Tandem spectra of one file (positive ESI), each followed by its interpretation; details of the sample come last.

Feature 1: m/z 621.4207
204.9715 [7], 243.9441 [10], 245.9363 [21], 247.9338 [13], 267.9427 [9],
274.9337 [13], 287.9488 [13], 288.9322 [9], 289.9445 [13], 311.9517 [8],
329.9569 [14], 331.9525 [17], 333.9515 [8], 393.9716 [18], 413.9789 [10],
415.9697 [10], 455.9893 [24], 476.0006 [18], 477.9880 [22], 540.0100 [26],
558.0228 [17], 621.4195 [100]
The ion is C30H62NaO11+. Another ion of the same compound would help confirm this. Some main peaks are unassigned, so the spectrum may be mixed. RT = 292 s

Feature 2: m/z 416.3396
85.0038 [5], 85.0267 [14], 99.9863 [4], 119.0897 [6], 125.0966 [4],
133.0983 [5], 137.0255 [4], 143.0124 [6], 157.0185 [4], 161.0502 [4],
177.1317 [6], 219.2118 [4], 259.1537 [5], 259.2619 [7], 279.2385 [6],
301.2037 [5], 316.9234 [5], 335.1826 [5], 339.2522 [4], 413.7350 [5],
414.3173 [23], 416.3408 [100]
Ranked ion formulas (unconfirmed): C23H46NO5+ (50% of fragment height). RT = 292 s

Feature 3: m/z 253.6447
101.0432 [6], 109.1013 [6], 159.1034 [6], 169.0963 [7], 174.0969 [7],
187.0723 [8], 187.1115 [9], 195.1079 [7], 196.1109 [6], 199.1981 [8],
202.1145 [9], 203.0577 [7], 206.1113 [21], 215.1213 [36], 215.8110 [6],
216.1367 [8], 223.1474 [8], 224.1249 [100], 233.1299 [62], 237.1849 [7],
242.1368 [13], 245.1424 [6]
No confident match or formula. RT = 293 s

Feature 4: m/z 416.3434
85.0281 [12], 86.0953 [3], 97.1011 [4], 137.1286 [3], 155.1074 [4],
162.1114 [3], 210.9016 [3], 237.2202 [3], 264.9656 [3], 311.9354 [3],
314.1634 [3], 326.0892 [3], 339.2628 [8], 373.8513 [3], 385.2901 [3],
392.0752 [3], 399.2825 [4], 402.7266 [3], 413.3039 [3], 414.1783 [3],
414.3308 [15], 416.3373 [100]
Low-mass fragments fit 97.1011 C7H13+, 86.0953 C5H12N+. RT = 297 s

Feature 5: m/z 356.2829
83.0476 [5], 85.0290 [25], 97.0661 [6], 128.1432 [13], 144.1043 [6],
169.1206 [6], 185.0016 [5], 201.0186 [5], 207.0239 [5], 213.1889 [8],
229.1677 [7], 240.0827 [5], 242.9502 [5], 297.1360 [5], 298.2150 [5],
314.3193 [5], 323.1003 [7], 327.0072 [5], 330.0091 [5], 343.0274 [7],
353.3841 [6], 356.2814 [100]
Ion formula probably C20H38NO4+. This scan alone may not settle the call. RT = 298 s

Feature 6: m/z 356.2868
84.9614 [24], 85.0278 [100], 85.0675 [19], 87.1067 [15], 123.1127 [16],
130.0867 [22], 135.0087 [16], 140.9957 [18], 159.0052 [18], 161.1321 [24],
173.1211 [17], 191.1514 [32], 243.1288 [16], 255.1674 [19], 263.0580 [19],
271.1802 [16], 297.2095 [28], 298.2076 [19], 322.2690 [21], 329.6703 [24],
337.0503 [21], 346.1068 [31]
Precursor loses C3H9N to 297.2095. RT = 299 s

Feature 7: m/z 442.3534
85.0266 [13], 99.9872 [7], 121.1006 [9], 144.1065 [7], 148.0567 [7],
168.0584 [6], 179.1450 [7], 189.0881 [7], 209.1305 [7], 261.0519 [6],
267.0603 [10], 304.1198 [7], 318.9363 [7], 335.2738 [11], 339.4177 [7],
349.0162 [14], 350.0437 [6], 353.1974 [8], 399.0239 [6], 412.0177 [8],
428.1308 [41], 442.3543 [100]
Unassigned. RT = 299 s

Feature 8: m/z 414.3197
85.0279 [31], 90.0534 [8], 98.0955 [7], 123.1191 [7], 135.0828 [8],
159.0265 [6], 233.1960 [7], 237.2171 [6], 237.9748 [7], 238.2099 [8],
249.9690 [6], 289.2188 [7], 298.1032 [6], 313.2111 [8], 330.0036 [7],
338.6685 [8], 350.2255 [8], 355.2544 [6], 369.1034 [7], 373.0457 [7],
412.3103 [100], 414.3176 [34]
Low-mass fragments fit 98.0955 C6H12N+, 90.0534 C3H8NO2+. RT = 299 s

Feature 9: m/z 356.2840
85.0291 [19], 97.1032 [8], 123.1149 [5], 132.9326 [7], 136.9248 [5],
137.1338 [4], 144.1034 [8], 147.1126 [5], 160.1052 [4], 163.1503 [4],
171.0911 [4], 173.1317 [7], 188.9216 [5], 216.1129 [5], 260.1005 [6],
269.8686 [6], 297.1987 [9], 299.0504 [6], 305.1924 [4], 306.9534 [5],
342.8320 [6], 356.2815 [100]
Ion formula probably C20H38NO4+. This scan alone may not settle the call. RT = 300 s

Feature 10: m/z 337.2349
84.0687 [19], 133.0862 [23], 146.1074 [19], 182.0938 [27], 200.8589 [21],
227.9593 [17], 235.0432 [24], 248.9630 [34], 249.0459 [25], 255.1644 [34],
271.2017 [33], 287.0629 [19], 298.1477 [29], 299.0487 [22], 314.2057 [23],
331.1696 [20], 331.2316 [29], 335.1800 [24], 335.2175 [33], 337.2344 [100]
Ion formula probably C20H33O4+. This scan alone may not settle the call. RT = 305 s

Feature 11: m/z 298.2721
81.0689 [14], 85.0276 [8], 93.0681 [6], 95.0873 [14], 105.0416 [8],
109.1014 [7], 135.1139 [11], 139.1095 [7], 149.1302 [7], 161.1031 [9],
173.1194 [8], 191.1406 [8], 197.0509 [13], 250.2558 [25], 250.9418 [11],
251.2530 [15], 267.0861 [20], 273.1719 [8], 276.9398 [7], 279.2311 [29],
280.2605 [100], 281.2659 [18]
Ion formula probably C18H36NO2+. Some main peaks are unassigned, so the spectrum may be mixed. RT = 306 s

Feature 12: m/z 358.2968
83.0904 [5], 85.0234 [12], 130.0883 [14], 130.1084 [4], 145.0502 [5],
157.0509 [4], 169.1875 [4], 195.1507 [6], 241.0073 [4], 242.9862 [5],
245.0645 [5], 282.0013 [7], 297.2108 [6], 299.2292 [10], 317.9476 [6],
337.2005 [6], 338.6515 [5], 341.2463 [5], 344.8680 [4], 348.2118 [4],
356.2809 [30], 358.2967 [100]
Ion formula probably C20H40NO4+. This scan alone may not settle the call. RT = 307 s

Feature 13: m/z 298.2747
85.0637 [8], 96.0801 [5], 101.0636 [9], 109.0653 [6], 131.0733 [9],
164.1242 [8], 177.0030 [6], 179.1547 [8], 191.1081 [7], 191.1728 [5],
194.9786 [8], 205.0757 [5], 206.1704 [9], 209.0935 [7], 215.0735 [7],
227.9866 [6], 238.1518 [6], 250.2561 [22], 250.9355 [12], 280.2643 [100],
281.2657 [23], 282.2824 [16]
C18H36NO2+; most likely C18H35NO2 as [M+H]+. No structure assigned. Confidence 0.77. RT = 307 s.
Peaks: 85.0637 C5H9O+ | 96.0801 C6H10N+ | 109.0653 C7H9O+ | 280.2643 C18H34NO+ (loss of H2O)

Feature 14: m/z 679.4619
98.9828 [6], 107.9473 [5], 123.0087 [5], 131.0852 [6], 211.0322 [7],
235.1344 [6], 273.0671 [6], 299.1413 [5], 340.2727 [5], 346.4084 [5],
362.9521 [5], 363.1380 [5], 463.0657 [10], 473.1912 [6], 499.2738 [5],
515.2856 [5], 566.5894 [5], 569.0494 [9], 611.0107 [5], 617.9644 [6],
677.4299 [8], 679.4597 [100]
Ion formula probably C33H68NaO12+. Another ion of the same compound would help confirm this. RT = 307 s

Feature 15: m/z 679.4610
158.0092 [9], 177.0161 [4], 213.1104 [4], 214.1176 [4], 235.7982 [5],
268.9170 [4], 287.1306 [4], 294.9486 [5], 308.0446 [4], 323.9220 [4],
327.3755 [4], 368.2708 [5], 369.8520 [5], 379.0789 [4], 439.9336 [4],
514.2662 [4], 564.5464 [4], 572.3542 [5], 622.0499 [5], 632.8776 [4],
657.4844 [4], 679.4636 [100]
Ion formula probably C33H68NaO12+. Another ion of the same compound would help confirm this. RT = 308 s

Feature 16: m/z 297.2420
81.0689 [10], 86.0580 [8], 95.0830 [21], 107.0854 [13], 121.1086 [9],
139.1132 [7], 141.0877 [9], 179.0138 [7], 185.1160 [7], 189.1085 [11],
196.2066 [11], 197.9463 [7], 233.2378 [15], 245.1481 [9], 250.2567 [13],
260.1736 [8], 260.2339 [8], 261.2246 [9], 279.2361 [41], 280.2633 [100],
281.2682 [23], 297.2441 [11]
Ion formula probably C18H33O3+. This scan alone may not settle the call. Some main peaks are unassigned, so the spectrum may be mixed. RT = 308 s

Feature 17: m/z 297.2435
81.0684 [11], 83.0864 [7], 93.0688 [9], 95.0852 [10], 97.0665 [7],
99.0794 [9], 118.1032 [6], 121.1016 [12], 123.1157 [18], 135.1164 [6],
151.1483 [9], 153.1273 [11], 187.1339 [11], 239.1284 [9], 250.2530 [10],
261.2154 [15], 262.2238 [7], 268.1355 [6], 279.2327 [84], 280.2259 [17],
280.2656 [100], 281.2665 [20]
The ion is C18H33O3+. RT = 309 s

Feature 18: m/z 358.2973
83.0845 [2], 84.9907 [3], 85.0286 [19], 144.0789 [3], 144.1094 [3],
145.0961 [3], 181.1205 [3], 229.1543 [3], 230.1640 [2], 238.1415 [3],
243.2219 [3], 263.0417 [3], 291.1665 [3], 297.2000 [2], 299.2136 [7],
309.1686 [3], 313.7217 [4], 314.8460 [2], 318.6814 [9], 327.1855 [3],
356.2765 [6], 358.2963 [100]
Ion formula probably C20H40NO4+. This scan alone may not settle the call. RT = 309 s

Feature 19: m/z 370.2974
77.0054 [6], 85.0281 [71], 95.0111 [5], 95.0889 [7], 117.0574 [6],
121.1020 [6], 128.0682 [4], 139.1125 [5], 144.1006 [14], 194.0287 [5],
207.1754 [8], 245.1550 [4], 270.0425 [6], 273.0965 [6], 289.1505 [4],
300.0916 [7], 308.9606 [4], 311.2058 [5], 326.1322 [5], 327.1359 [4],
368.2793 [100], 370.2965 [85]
Ion formula probably C21H40NO4+. RT = 309 s

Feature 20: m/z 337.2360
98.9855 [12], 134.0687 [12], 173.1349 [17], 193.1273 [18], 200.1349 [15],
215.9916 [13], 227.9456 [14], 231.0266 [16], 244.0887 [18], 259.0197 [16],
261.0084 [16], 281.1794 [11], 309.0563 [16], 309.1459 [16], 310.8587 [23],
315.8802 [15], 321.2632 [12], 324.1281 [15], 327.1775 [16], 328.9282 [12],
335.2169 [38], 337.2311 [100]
Ion formula probably C20H33O4+. This scan alone may not settle the call. RT = 310 s

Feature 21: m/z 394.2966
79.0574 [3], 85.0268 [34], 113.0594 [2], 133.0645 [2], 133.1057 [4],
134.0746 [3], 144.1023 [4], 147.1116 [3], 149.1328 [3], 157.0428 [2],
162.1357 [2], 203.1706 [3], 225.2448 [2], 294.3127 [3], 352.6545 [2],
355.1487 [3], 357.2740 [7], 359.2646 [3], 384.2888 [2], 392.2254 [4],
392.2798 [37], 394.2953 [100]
Ion formula probably C23H40NO4+. RT = 313 s

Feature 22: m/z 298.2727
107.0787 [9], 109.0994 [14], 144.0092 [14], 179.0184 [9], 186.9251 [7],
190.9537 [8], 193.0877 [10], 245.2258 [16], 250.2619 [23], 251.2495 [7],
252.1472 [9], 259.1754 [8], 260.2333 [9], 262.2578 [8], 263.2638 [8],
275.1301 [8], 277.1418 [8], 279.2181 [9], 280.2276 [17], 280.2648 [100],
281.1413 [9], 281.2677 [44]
Ion formula probably C18H36NO2+. Confidence 0.84. RT = 315 s.
Peaks: 109.0994 C8H13+ | 245.2258 C18H29+ (loss of 2 H2O + NH3) | 280.2648 C18H34NO+ (loss of H2O)

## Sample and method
Organism or sample type: Homo sapiens
Mass spectrometer: impact
Time: day 2
Clinical group: healthy
Method: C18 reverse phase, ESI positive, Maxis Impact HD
Material: feces
Extract: ethanol-water (9:1)
Project: Malawi Legume Study
Repository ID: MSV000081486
